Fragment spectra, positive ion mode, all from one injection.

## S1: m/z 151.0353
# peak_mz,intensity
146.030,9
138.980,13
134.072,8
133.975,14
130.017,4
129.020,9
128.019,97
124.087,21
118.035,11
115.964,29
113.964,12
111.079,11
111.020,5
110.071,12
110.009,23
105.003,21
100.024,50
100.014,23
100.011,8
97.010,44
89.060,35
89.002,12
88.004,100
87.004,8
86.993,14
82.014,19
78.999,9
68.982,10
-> Formula: undetermined. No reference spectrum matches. Retention time: 393 s.

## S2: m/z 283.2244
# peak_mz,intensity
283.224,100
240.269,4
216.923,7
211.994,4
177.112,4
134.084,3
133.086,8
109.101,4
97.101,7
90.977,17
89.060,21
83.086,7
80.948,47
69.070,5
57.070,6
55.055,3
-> Reads as inorganic or metal-containing ion. A better scan would help confirm this. Retention time: 405 s.

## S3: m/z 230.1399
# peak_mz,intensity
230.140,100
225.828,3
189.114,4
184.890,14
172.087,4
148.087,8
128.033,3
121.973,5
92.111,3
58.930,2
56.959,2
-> Ion formula C12H16N5+; adduct and structure open. A better scan would help confirm this. Retention time: 403 s.

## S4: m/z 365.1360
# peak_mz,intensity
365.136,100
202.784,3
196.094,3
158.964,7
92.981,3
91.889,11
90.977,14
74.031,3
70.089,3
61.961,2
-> Ion formula C20H22NaO5+; adduct and structure open. Another ion of the same compound would help confirm this. Retention time: 393 s.

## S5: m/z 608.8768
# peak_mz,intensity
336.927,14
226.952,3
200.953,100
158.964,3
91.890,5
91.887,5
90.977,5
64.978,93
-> Reads as inorganic or metal-containing ion. Retention time: 393 s.

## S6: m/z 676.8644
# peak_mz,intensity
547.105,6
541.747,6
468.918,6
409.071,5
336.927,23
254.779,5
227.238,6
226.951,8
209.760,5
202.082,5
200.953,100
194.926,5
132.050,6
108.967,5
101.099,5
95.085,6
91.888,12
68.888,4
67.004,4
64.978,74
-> Reads as inorganic or metal-containing ion. Retention time: 398 s.

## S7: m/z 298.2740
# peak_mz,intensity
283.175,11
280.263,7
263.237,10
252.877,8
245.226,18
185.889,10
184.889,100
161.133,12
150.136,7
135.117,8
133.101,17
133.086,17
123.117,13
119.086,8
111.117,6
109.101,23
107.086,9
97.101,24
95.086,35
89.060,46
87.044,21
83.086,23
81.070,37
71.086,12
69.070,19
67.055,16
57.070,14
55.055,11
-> Ion formula C18H36NO2+; adduct and structure open. Retention time: 404 s.
Peak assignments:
  280.263: C18H34NO+ loss of H2O
  263.237: C18H31O+ loss of H2O + NH3
  245.226: C18H29+ loss of 2 H2O + NH3
  161.133: C12H17+
  135.117: C10H15+
  133.101: C10H13+
  123.117: C9H15+
  119.086: C9H11+
  111.117: C8H15+
  109.101: C8H13+
  107.086: C8H11+
  97.101: C7H13+
  95.086: C7H11+
  87.044: C4H7O2+
  83.086: C6H11+
  81.070: C6H9+
  71.086: C5H11+
  69.070: C5H9+
  67.055: C5H7+
  57.070: C4H9+
  55.055: C4H7+

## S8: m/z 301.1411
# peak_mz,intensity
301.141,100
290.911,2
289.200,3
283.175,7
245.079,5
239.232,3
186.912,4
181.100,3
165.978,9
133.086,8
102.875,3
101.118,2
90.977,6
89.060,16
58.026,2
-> Best ion formula, uncertain: C16H22NaO4+. Retention time: 404 s.

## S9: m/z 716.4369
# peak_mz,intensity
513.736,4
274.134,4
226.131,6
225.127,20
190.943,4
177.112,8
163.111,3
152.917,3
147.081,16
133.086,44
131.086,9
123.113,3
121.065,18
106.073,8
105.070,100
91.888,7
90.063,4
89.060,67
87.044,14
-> Best ion formula, uncertain: C40H62NO10+. Retention time: 393 s.
Peak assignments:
  225.127: C16H17O+
  147.081: C10H11O+
  131.086: C10H11+
  121.065: C8H9O+
  105.070: C8H9+
  87.044: C4H7O2+

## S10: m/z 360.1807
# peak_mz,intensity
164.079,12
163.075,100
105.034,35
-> Tentatively Di(propylene glycol) dibenzoate, CC(COCC(C)OC(=O)c1ccccc1)OC(=O)c1ccccc1 (C20H22O5, [M+NH4]+). Class: Benzene and substituted derivatives. Retention time: 395 s.
Peak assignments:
  163.075: C10H11O2+
  105.034: C7H5O+
Ranked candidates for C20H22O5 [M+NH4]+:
  Di(propylene glycol) dibenzoate, CC(COCC(C)OC(=O)c1ccccc1)OC(=O)c1ccccc1 (0.62)
  2-(2-benzoyloxypropoxy)propyl benzoate, CC(COC(=O)c1ccccc1)OCC(C)OC(=O)c1ccccc1 (0.14)
  2-(1-benzoyloxypropan-2-yloxy)propyl benzoate, CC(COC(=O)c1ccccc1)OC(C)COC(=O)c1ccccc1 (0.06)
  3-(3-benzoyloxypropoxy)propyl benzoate, O=C(OCCCOCCCOC(=O)c1ccccc1)c1ccccc1 (0.04)
  not listed (0.14)

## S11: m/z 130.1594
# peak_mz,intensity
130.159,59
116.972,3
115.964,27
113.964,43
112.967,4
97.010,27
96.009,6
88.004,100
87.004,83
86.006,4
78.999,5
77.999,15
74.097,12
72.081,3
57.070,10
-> Ion formula C8H20N+; adduct and structure open. May be an in-source fragment. Much of the strong signal is not assigned to this ion. Retention time: 392 s.

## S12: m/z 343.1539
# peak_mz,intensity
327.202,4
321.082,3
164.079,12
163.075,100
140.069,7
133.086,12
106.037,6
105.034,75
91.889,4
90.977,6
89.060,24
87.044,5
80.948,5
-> Tentatively Di(propylene glycol) dibenzoate, CC(COCC(C)OC(=O)c1ccccc1)OC(=O)c1ccccc1 (C20H22O5, [M+H]+). Retention time: 395 s.
Peak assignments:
  163.075: C10H11O2+
  105.034: C7H5O+
  87.044: C4H7O2+
Ranked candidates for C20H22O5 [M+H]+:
  Di(propylene glycol) dibenzoate, CC(COCC(C)OC(=O)c1ccccc1)OC(=O)c1ccccc1 (0.59)
  2-(2-benzoyloxypropoxy)propyl benzoate, CC(COC(=O)c1ccccc1)OCC(C)OC(=O)c1ccccc1 (0.11)
  3-(3-benzoyloxypropoxy)propyl benzoate, O=C(OCCCOCCCOC(=O)c1ccccc1)c1ccccc1 (0.10)
  2-(1-benzoyloxypropan-2-yloxy)propyl benzoate, CC(COC(=O)c1ccccc1)OC(C)COC(=O)c1ccccc1 (0.09)
  not listed (0.11)

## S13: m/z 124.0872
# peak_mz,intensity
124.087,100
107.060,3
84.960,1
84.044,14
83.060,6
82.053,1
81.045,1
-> Best ion formula, uncertain: C6H10N3+. Retention time: 399 s.

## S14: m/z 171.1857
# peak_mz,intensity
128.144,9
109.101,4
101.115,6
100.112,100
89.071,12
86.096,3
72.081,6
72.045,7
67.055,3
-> Ion C10H23N2+, likely [M+H]+ of C10H22N2; structure open. Retention time: 405 s.
Peak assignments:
  128.144: C8H18N+ loss of C2H5N
  100.112: C6H14N+ loss of C4H9N
  72.081: C4H10N+ loss of C6H13N

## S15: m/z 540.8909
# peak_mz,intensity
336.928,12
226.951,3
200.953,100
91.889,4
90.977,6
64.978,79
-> Reads as inorganic or metal-containing ion. Retention time: 395 s.

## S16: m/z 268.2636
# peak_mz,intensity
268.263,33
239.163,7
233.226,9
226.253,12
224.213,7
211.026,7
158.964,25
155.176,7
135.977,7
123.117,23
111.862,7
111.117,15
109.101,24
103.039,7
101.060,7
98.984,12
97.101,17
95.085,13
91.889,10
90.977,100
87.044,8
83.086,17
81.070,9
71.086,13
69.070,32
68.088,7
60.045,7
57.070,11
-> Best ion formula, uncertain: C17H34NO+. Retention time: 402 s.
Peak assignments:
  268.263: precursor
  233.226: C17H29+ loss of H2O + NH3
  226.253: C15H32N+ loss of C2H2O
  123.117: C9H15+
  111.117: C8H15+
  109.101: C8H13+
  97.101: C7H13+
  95.085: C7H11+
  83.086: C6H11+
  81.070: C6H9+
  71.086: C5H11+
  69.070: C5H9+
  60.045: C2H6NO+
  57.070: C4H9+

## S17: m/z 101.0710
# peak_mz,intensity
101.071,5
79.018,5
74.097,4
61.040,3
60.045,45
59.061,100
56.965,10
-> Best ion formula, uncertain: C4H9N2O+. Retention time: 390 s.
Peak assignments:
  101.071: precursor
  60.045: C2H6NO+ loss of C2H3N
  59.061: C2H7N2+ loss of C2H2O

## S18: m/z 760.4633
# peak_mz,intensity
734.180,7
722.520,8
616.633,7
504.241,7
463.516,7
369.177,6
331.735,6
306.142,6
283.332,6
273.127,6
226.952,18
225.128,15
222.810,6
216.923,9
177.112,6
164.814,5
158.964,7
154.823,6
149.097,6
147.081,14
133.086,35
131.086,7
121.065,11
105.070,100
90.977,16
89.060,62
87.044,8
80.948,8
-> Low-mass fragments fit 149.097 C10H13O+, 133.086 C6H13O3+, 131.086 C10H11+, 121.065 C8H9O+, 105.070 C8H9+, 89.060 C4H9O2+, 87.044 C4H7O2+. Often a marker: 133.086 (polyethylene glycol unit), 89.060 (polyethylene glycol unit); isomers are possible. Formula: undetermined. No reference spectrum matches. Retention time: 394 s.

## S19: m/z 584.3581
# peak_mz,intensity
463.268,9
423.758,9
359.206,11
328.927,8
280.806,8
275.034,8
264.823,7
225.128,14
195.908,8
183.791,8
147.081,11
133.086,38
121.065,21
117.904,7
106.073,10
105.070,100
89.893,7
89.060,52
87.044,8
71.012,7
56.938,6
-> Low-mass fragments fit 133.086 C6H13O3+, 121.065 C8H9O+, 105.070 C8H9+, 89.060 C4H9O2+, 87.044 C4H7O2+. Often a marker: 133.086 (polyethylene glycol unit), 89.060 (polyethylene glycol unit); isomers are possible. Candidate ion formulas, none certain: C34H50NO7+, score 0.41. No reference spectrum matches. Retention time: 398 s.

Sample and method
Mass spectrometer: Q Exactive
Study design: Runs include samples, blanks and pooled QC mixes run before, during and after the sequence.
Project: Laboratory UC Berkeley Metabolomics
